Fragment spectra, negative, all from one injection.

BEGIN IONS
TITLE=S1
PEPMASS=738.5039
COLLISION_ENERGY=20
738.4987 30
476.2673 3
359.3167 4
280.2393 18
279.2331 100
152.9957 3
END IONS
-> Main product ions: 359.3167 C21H43O4-, 279.2331 C18H31O2-. Likely formula C41H74NO8P ([M-H]-, ion C41H73NO8P-). Class: Glycerophospholipids. (p = 0.99). Observed at 3.5 min.

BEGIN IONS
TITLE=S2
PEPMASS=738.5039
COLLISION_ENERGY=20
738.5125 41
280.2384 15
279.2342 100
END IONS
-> Likely formula C41H74NO8P ([M-H]-, ion C41H73NO8P-). Class: Glycerophospholipids. (p = 0.99). Observed at 3.5 min.

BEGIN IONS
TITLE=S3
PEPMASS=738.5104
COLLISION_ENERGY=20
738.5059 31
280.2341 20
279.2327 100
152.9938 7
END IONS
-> Likely formula C41H74NO8P ([M-H]-, ion C41H73NO8P-). Class: Glycerophospholipids. (p = 0.99). Observed at 3.5 min.

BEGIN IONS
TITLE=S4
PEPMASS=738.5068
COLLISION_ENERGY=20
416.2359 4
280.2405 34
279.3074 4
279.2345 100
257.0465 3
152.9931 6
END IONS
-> Likely formula C41H74NO8P ([M-H]-, ion C41H73NO8P-). Class: Glycerophospholipids. (p = 0.99). Observed at 3.5 min.

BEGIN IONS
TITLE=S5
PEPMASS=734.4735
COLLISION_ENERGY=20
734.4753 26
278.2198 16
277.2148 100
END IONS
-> Likely the lipid PE 36:6 (C41H70NO8P, [M-H]-). (p = 0.87). Observed at 3.6 min.

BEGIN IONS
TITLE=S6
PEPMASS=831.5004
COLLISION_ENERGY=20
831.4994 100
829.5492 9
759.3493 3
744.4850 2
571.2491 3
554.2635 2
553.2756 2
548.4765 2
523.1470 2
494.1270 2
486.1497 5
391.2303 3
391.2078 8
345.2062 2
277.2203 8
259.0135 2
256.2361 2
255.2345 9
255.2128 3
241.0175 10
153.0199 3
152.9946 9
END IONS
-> The ion is C43H76O13P-. Class: Glycerophospholipids. (p = 0.97). Observed at 3.6 min.

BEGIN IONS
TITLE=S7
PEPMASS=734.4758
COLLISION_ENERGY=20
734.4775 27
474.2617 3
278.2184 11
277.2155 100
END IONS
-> Likely the lipid PE 36:6 (C41H70NO8P, [M-H]-). (p = 0.87). Observed at 3.6 min.

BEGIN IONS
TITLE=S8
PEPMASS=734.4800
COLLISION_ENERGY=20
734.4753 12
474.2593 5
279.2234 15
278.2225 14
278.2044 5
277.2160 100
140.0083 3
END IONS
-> Assigned ions: 474.2593 C23H41NO7P-, 277.2160 C18H29O2-. Likely the lipid PE 36:6 (C41H70NO8P, [M-H]-). (p = 0.86). Observed at 3.7 min.

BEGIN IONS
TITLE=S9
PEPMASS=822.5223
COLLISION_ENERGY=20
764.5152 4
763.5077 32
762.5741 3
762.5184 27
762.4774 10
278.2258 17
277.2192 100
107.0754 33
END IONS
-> Fragment formulas: 762.4774 C42H69NO9P-, 277.2192 C18H29O2-. Tentatively the lipid PC 36:6 (C44H76NO8P, [M+HCOO]-). (p = 0.59). Observed at 3.7 min.

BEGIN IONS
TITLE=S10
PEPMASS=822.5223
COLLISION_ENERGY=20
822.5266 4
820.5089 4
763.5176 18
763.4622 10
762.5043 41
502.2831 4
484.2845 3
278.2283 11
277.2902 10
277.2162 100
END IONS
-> Assigned ions: 763.4622 C42H68O10P-, 762.5043 C43H73NO8P-, 277.2162 C18H29O2-. Tentatively the lipid PC 36:6 (C44H76NO8P, [M+HCOO]-). (p = 0.59). Observed at 3.7 min.

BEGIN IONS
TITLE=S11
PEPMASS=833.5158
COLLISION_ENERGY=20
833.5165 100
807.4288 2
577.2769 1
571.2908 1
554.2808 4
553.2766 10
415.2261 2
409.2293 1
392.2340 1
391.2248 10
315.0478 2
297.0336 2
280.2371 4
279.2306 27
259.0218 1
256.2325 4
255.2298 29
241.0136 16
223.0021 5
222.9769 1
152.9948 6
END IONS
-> Peaks explained: 553.2766 C25H46O11P-, 279.2306 C18H31O2-. The ion is C43H78O13P-. Class: Glycerophospholipids. (p = 1.00). Observed at 3.7 min.

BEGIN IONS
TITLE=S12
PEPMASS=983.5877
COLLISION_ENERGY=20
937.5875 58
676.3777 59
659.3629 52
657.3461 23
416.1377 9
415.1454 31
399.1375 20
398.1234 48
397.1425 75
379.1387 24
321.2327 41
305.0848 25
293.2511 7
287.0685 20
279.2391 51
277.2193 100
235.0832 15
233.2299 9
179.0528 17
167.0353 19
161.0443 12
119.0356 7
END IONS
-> Ion formula probably C52H88O15P-. (p = 0.59). Observed at 3.7 min.

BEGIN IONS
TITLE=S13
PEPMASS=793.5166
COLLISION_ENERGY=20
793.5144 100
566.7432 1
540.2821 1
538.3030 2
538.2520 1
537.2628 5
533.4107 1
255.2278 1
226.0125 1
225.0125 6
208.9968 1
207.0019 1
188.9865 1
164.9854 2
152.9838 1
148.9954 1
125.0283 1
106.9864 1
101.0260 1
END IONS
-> Ion formula probably C41H77O12S-. Observed at 3.8 min.

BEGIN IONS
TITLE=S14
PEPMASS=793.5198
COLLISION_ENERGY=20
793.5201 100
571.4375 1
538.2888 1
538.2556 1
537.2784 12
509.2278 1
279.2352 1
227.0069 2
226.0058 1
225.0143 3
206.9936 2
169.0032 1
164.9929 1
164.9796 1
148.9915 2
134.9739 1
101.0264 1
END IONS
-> The ion is C41H77O12S-. A better scan would help confirm this. (p = 0.96). Observed at 3.8 min.

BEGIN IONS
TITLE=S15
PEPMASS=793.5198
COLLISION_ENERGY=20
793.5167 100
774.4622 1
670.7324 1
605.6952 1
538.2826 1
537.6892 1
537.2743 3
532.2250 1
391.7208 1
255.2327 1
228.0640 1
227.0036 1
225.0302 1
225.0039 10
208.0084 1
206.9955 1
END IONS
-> Ion formula probably C41H77O12S-. A better scan would help confirm this. (p = 0.81). Observed at 3.8 min.

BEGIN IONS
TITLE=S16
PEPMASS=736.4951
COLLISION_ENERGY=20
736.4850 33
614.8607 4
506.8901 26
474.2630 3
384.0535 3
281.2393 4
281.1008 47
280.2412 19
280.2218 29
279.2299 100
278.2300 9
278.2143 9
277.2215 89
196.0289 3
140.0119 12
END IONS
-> Ion formula probably C41H71NO8P-. Much of the strong signal is not assigned to this ion. Observed at 3.9 min.

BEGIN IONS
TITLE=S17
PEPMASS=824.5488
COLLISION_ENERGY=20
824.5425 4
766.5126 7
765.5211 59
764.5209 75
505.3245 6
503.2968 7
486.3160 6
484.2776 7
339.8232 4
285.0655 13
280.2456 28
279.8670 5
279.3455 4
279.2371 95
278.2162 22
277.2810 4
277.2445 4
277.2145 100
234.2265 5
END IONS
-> Ion formula probably C45H79NO10P-. A better scan would help confirm this. Observed at 3.9 min.

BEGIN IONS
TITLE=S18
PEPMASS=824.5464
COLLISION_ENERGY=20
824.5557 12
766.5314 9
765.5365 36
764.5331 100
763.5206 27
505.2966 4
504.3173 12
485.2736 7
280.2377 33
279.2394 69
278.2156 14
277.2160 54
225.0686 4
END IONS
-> The ion is C45H79NO10P-. Observed at 3.9 min.

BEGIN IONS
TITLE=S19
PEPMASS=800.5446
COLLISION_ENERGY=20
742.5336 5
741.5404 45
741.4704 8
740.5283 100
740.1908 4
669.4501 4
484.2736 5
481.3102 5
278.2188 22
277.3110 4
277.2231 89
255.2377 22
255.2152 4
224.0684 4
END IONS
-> The ion is C43H79NO10P-. Observed at 4.1 min.

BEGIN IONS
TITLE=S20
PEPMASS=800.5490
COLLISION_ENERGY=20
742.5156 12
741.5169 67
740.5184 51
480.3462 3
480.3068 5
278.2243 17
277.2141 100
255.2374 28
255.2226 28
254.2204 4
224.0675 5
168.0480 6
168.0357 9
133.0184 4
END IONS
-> Fragments: 740.5184 C41H75NO8P-, 480.3068 C23H47NO7P-, 224.0675 C7H15NO5P-. The ion is C43H79NO10P-. Much of the strong signal is not assigned to this ion. Observed at 4.1 min.

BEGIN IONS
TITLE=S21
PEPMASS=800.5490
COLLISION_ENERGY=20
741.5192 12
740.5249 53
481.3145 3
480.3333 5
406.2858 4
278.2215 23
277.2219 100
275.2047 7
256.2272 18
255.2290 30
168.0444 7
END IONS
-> The ion is C43H79NO10P-. A better scan would help confirm this. Much of the strong signal is not assigned to this ion. Observed at 4.1 min.

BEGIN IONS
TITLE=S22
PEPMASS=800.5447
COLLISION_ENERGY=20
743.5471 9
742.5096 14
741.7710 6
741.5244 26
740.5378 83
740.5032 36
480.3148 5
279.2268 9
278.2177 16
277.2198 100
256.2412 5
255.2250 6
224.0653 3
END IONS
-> Likely the lipid PC 34:3 (C42H78NO8P, [M+HCOO]-). (p = 0.87). Observed at 4.1 min.

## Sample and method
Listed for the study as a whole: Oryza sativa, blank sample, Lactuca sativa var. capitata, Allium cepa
Mass spectrometer: Waters Xevo G2 Q-Tof
Sample: tissue: pericarp; organism: Musa x paradisiaca
Study: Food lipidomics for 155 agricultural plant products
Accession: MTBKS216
